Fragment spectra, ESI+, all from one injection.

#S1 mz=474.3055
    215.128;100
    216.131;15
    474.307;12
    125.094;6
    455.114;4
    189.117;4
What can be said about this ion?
Best ion formula, uncertain: C24H44NO8+. Retention time: 284 s.
Peak assignments: 125.094 = C8H13O+; 215.128 = C11H19O4+; 474.307 = C24H44NO8+ (precursor)

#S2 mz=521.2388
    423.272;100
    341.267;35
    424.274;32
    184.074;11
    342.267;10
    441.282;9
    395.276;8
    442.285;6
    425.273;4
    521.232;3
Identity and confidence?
[M+Na]+ of C22H42O10S; a weak lead is CCCCCCCCCCCCOCCOCCOCCOC(=O)CC(C(=O)O)S(=O)(=O)O or something close to it. Class: Fatty Acyls. Another ion of the same compound would help confirm this. Retention time: 464 s.
Peak assignments: 395.276 = C21H40NaO5+ loss of CH2O5S; 423.272 = C22H40NaO6+ loss of H2O4S; 425.273 = C20H41O9+ loss of C2HNaOS; 441.282 = C22H42NaO7+ loss of SO3

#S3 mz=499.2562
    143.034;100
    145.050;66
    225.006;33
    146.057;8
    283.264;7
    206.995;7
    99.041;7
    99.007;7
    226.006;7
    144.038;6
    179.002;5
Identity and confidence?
[M+H]+ of C22H42O10S; a weak lead is CCCCCCCCCCCCOCCOCCOCCOC(=O)CC(C(=O)O)S(=O)(=O)O or something close to it. Class: Fatty Acyls. Retention time: 464 s.
Peak assignments: 99.007 = C4H3O3+; 143.034 = C6H7O4+; 145.050 = C6H9O4+; 179.002 = C5H7O5S+; 206.995 = C6H7O6S+; 225.006 = C6H9O7S+; 283.264 = C18H35O2+
Ranked candidates for C22H42O10S [M+H]+: CCCCCCCCCCCCOCCOCCOCCOC(=O)CC(C(=O)O)S(=O)(=O)O: 0.61; something else: 0.39

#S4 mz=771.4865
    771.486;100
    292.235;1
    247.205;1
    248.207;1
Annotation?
[M+Na]+ of C39H72O13; a weak lead is CCCCCCCCCc1ccc(OCCOCCOCCOCCOCCOCCOCCOCCOCCOCCOCCOCCO)cc1 or something close to it. Class: Phenol ethers. Another ion of the same compound would help confirm this. Retention time: 487 s.

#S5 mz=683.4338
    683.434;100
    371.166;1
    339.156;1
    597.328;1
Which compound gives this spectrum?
[M+H]+ of C37H62O11; best candidate, uncertain: Dereplicator Identification - 26-deoxylaidlomycin, CCC(=O)OC(C(C)C(=O)O)C(C)C1OC2(CCC(C)(C3CCC(C)(C4OC(C5OC(C)(O)C(C)CC5C)CC4C)O3)O2)CC(O)C1C. This scan alone may not settle the call. Retention time: 487 s.
Peak assignments: 339.156 = C21H23O4+; 597.328 = C31H49O11+ loss of C6H14; 683.434 = C37H63O11+ (precursor)
Ranked candidates for C37H62O11 [M+H]+: Dereplicator Identification - 26-deoxylaidlomycin, CCC(=O)OC(C(C)C(=O)O)C(C)C1OC2(CCC(C)(C3CCC(C)(C4OC(C5OC(C)(O)C(C)CC5C)CC4C)O3)O2)CC(O)C1C: 0.60; CCC(=O)OC(C(C)C(=O)O)C(C)C1OC2(CCC1C)CCC(C)(C1CCC(C)(C3OC(C4OC(O)(CO)C(C)CC4C)CC3C)O1)O2 (in silico): 0.03; something else: 0.37

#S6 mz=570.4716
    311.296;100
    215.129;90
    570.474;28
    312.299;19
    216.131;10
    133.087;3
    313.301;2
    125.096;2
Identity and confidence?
Candidate ion formulas, none certain: C33H64NO6+ (score 0.61, explains 91%). Under C33H64NO6+: peaks explained: 311.296 C20H39O2+, 215.129 C11H19O4+. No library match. Retention time: 535 s.

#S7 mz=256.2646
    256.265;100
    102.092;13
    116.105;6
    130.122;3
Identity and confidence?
C16H34NO+; most likely C16H33NO as [M+H]+. No structure assigned. Retention time: 552 s.
Peak assignments: 102.092 = C5H12NO+ loss of C11H22; 116.105 = C6H14NO+ loss of C10H20; 130.122 = C7H16NO+ loss of C9H18; 256.265 = C16H34NO+ (precursor)
Ranked candidates for C16H33NO [M+H]+: N-(9-methyldecyl)pentanamide, CCCCC(=O)NCCCCCCCCC(C)C: 0.35; N-undecylpentanamide, CCCCCCCCCCCNC(=O)CCCC: 0.17; N,N-dimethyltetradecanamide, CCCCCCCCCCCCCC(=O)N(C)C: 0.12; N-tetradecylacetamide, CCCCCCCCCCCCCCNC(C)=O: 0.06; N-methylpentadecanamide, CCCCCCCCCCCCCCC(=O)NC: 0.04; something else: 0.26

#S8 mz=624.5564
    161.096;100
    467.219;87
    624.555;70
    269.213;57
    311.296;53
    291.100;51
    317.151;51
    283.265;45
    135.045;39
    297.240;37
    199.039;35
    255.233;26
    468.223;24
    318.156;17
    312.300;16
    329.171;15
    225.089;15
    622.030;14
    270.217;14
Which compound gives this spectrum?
Best ion formula, uncertain: C38H74NO5+. Retention time: 626 s.
Peak assignments: 135.045 = C8H7O2+; 161.096 = C11H13O+; 255.233 = C16H31O2+; 269.213 = C16H29O3+; 283.265 = C18H35O2+; 297.240 = C18H33O3+; 311.296 = C20H39O2+; 624.555 = C38H74NO5+ (precursor)

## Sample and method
Source given for the study: Homo sapiens
Acquired on: maXis
Material: child mattress dust
Health: no asthma
Title: Mattress Dust
